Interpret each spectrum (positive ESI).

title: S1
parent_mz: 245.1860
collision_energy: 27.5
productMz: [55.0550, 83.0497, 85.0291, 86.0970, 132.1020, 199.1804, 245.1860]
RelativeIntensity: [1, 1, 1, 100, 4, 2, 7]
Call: Tentatively Leucylleucine, CC(C)CC(N)C(=O)NC(CC(C)C)C(=O)O or a related isomer (C12H24N2O3, [M+H]+). Likely class: Carboxylic acids and derivatives.
Peak assignments: 86.0970 C5H12N+ loss of C7H13NO3; 245.1860 C12H25N2O3+ precursor
Ranked candidates for C12H24N2O3 [M+H]+: 0.56 Leucylleucine, CC(C)CC(N)C(=O)NC(CC(C)C)C(=O)O; 0.05 H-Leu-Ile-OH, CCC(C)C(NC(=O)C(N)CC(C)C)C(=O)O; 0.04 H-Ile-Leu-OH, CCC(C)C(N)C(=O)NC(CC(C)C)C(=O)O; 0.03 Isoleucylisoleucine, CCC(C)C(N)C(=O)NC(C(=O)O)C(C)CC; 0.32 none of these

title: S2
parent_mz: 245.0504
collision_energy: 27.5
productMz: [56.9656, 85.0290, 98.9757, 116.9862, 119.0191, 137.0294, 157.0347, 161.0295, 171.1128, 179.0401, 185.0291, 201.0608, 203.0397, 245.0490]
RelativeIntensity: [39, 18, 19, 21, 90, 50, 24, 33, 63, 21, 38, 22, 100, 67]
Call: Losses from the precursor: C2H2O to 203.0397, CO2 to 201.0608, C2H4O2 to 185.0291. Formula: undetermined. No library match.

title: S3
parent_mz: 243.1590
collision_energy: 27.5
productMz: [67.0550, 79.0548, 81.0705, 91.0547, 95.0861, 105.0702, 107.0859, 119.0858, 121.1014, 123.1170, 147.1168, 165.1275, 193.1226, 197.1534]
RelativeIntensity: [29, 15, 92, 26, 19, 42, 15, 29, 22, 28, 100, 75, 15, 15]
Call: Likely formula C13H22O4 ([M+H]+, ion C13H23O4+).
Peak assignments: 67.0550 C5H7+ loss of C8H16O4; 79.0548 C6H7+ loss of C7H16O4; 81.0705 C6H9+ loss of C7H14O4; 91.0547 C7H7+ loss of C6H16O4; 95.0861 C7H11+ loss of C6H12O4; 105.0702 C8H9+ loss of C5H14O4; 107.0859 C8H11+ loss of C5H12O4; 119.0858 C9H11+ loss of C4H12O4; 121.1014 C9H13+ loss of C4H10O4; 123.1170 C9H15+ loss of C4H8O4; 147.1168 C11H15+ loss of C2H8O4; 165.1275 C11H17O+ loss of C2H6O3; 193.1226 C12H17O2+ loss of CH6O2; 197.1534 C12H21O2+ loss of CH2O2

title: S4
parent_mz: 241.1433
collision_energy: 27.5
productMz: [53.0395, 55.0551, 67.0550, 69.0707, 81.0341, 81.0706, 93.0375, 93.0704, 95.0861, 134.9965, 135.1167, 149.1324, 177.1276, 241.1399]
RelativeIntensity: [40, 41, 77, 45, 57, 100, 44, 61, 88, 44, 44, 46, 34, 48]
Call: Probably FA 13:3;O2, C13H20O4, as [M+H]+.
Peak assignments: 53.0395 C4H5+ loss of C9H16O4; 55.0551 C4H7+ loss of C9H14O4; 67.0550 C5H7+ loss of C8H14O4; 69.0707 C5H9+ loss of C8H12O4; 81.0341 C5H5O+ loss of C8H16O3; 81.0706 C6H9+ loss of C7H12O4; 93.0704 C7H9+ loss of C6H12O4; 95.0861 C7H11+ loss of C6H10O4; 135.1167 C10H15+ loss of C3H6O4; 149.1324 C11H17+ loss of C2H4O4; 177.1276 C12H17O+ loss of CH2O2 + H2O

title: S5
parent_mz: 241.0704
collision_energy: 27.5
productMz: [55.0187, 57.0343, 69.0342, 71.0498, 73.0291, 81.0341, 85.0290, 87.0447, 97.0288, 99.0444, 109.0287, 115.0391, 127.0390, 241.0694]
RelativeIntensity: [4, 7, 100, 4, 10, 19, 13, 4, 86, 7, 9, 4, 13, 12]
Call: By mass alone: 127.0390 C6H7O3+, 109.0287 C6H5O2+, 99.0444 C5H7O2+, 97.0288 C5H5O2+, 85.0290 C4H5O2+, 81.0341 C5H5O+. Formula: undetermined. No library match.

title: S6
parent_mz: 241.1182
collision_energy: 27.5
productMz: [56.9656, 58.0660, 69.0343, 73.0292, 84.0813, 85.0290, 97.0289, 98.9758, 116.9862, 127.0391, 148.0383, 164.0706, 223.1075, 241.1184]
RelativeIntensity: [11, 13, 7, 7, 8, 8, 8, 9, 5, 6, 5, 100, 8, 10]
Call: Formula candidates: C11H17N2O4+ (score 0.95, explains 55%). The first would be C11H16N2O4 as [M+H]+. Under C11H17N2O4+: fragment formulas: 223.1075 C11H15N2O3+, 164.0706 C9H10NO2+, 127.0391 C6H7O3+, 97.0289 C5H5O2+, 85.0290 C4H5O2+, 84.0813 C5H10N+, 73.0292 C3H5O2+, 69.0343 C4H5O+, 58.0660 C3H8N+. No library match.

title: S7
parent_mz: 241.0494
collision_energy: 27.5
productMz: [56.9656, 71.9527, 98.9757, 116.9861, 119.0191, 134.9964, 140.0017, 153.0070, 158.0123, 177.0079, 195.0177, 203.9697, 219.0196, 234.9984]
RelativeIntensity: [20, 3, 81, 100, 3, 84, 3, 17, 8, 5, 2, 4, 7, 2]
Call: Probably not a sample metabolite as such: calcium adduct ion, CaC8H13N2O4+.

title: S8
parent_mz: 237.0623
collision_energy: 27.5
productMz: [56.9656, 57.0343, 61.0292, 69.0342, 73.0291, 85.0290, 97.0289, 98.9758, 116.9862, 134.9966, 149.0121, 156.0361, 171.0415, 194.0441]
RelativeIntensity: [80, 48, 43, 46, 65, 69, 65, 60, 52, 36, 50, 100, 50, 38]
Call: Losses from the precursor: C6H8O6 to 61.0292. By mass alone: 97.0289 C5H5O2+, 85.0290 C4H5O2+. Formula: undetermined. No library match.

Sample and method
Species named by the depositors: Lespedeza thunbergii subsp. Formosa
Acquired on: Q Exactive
Data set: Reference metabolome of Lespedeza thunbergii subsp. Formosa, several tissues, redundant spectra removed
